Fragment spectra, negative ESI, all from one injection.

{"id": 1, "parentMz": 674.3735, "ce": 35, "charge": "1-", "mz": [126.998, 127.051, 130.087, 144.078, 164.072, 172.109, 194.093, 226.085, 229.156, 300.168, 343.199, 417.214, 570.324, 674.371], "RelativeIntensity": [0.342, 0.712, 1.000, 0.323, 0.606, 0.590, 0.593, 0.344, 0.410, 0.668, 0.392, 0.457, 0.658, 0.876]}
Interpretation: Likely formula C29H53N7O11 ([M-H]-, ion C29H52N7O11-). This scan alone may not settle the call. Retention 462 s.
Peak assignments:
674.371 C29H52N7O11- precursor
570.324 C25H44N7O8-
417.214 C23H31NO6-•
343.199 C15H27N4O5-
300.168 C12H22N5O4-
229.156 C11H21N2O3-
226.085 C10H8N7-
194.093 C9H12N3O2-
172.109 C7H14N3O2-
164.072 C9H10NO2-
144.078 C5H10N3O2-
130.087 C6H12NO2-
127.051 C5H7N2O2-

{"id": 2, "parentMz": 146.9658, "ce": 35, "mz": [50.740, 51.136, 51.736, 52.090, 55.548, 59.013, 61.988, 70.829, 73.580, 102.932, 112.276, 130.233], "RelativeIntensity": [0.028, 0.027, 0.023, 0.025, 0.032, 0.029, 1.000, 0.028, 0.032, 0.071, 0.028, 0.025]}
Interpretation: Reads as inorganic or metal-containing ion. This scan alone may not settle the call. The spectrum may be mixed. Retention 463 s.

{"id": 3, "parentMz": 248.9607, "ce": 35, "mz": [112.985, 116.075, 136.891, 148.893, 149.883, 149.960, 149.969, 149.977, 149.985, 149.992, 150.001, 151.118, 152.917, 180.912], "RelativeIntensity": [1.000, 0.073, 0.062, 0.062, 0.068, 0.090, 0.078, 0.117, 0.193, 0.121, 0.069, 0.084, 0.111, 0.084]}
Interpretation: Reads as inorganic or metal-containing ion. Retention 463 s.

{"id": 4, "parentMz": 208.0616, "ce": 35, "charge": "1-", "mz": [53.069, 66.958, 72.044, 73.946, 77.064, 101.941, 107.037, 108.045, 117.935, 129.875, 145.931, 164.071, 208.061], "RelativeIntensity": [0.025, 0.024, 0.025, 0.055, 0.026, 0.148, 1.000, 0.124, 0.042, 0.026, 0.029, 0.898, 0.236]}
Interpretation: Tentatively 2-hydroxy-5-(propanoylamino)benzoic acid, CCC(=O)Nc1ccc(O)c(C(=O)O)c1 (C10H11NO4, [M-H]-). Class: Benzene and substituted derivatives. Retention 463 s.
Structure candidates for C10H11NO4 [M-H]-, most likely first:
2-hydroxy-5-(propanoylamino)benzoic acid, CCC(=O)Nc1ccc(O)c(C(=O)O)c1 0.67
something else 0.33
Peak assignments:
208.061 C10H10NO4- precursor
164.071 C9H10NO2-
108.045 C6H6NO-
107.037 C6H5NO-•

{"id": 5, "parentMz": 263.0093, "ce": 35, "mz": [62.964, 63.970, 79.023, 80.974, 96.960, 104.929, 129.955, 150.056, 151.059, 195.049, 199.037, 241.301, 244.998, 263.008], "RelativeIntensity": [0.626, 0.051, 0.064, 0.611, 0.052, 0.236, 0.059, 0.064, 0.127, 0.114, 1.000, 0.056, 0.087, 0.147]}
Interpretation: Best ion formula, uncertain: C5H13O8P2-. Retention 464 s.

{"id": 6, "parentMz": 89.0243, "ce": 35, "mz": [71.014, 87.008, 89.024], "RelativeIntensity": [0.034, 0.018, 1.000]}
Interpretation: Tentatively Lactic acid, CC(O)C(=O)O (C3H6O3, [M-H]-). This scan alone may not settle the call. Retention 465 s.
Structure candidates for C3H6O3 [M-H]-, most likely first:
Lactic acid, CC(O)C(=O)O 0.67
Dihydroxyacetone, O=C(CO)CO 0.07
something else 0.26
Peak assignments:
89.024 C3H5O3- precursor
71.014 C3H3O2-

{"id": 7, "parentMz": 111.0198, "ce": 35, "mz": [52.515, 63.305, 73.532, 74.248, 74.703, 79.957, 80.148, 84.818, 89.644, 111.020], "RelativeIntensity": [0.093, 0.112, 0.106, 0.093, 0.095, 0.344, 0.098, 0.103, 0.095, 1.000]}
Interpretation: Best ion formula, uncertain: C4H3N2O2-. This scan alone may not settle the call. Retention 466 s.

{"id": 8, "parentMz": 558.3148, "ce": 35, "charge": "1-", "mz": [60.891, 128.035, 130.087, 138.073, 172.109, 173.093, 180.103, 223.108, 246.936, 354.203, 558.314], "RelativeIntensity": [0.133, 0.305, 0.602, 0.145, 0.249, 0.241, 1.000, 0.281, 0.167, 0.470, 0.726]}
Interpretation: Not annotated. Retention 467 s.

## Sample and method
Source: Homo sapiens
Mass spectrometer: Thermo Fusion Tribrid Orbitrap
Run details: material: colon biopsy; clinical group: ulcerative colitis; treatment: before FMT-AID; sample source: Biopsy; factor: Pre-FMT; chromatography: Reversed phase; ACQUITY UPLC CSH C18 (100 x 1 mm, 1.7 um)
Study: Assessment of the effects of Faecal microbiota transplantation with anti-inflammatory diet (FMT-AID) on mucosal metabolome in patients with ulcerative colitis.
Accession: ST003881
